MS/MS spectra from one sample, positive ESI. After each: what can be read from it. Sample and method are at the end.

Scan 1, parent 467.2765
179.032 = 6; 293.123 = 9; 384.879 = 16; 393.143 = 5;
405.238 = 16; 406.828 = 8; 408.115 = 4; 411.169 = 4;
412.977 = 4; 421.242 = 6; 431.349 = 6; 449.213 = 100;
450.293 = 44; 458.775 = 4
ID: Ion formula C27H40NaO5+; adduct and structure open. This ion alone may not settle the call. Much of the strong signal is not assigned to this ion. Retention time: 3.8 min.

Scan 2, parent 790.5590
184.003 = 7; 650.462 = 5; 705.394 = 3; 754.525 = 17;
756.555 = 37; 772.527 = 100 C42H77O10P+•
ID: Tentative composition C42H81NO10P+. A better scan would help confirm this. Retention time: 12.8 min.

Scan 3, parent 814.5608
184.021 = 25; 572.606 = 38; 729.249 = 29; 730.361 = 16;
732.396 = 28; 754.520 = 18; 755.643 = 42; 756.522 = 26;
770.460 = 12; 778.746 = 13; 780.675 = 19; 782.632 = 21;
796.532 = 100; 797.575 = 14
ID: Tentative composition C44H81NO10P+. A better scan would help confirm this. Retention time: 13.1 min.

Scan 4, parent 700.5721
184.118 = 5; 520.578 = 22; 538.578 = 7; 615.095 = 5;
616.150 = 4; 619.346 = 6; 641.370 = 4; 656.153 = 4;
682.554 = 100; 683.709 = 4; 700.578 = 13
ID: Tentative composition C40H78NO8+. A better scan would help confirm this. Retention time: 14.3 min.

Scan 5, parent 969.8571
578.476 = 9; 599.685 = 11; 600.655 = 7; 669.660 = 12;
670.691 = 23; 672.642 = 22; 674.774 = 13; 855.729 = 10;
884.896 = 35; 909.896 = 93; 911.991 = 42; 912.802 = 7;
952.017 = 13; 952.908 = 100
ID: Tentative composition C61H113N2O6+. This ion alone may not settle the call. Much of the strong signal is not assigned to this ion. Retention time: 28.3 min.

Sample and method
Organism: Homo sapiens
Mass spectrometer: LTQ Velos ETD
Study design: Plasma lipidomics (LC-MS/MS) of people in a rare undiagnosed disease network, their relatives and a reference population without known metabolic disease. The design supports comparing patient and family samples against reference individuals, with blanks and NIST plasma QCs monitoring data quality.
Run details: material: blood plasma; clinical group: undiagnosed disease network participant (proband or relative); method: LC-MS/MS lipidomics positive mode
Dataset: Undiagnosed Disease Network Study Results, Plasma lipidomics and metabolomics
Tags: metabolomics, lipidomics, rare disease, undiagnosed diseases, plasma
